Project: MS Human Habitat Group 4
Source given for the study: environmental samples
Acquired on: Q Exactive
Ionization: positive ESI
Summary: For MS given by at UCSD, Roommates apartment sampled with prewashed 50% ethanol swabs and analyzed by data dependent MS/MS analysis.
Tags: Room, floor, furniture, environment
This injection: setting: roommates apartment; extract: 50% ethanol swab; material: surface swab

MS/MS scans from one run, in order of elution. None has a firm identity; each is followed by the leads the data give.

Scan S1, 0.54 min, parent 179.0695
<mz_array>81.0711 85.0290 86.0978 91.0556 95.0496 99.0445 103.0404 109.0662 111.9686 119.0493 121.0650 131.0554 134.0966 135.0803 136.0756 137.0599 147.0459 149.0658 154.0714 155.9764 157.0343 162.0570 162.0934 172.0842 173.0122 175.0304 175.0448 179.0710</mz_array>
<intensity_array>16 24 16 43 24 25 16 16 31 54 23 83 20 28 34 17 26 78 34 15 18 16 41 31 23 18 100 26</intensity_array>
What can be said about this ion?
Neutral losses: C2H2O to 137.0599, CO2 to 135.0803, C2H4O2 to 119.0493. Fragments with one fitting formula: 121.0650 C8H9O+, 99.0445 C5H7O2+, 95.0496 C6H7O+, 85.0290 C4H5O2+.

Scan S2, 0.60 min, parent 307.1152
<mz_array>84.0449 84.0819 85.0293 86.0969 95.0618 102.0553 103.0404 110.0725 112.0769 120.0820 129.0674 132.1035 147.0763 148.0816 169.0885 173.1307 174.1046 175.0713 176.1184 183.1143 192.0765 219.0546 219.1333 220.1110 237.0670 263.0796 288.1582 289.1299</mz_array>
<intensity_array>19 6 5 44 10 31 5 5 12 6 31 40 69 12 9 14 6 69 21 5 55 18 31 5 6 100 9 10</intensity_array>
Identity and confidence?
Fragments with one fitting formula: 147.0763 C5H11N2O3+, 102.0553 C4H8NO2+, 86.0969 C5H12N+, 84.0449 C4H6NO+. Often a marker: 86.0969 (leucine or isoleucine immonium), 84.0449 (glutamate or glutamine fragment); isomers are possible.

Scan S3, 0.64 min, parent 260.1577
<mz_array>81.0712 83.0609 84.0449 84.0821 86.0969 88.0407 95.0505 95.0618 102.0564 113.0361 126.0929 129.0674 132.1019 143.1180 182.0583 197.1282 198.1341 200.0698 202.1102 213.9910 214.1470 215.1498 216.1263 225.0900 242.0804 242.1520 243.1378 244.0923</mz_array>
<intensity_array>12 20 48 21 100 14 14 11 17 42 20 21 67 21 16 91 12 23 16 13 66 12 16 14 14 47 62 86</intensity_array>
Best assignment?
Fragments with one fitting formula: 86.0969 C5H12N+. Often a marker: 86.0969 (leucine or isoleucine immonium); isomers are possible.
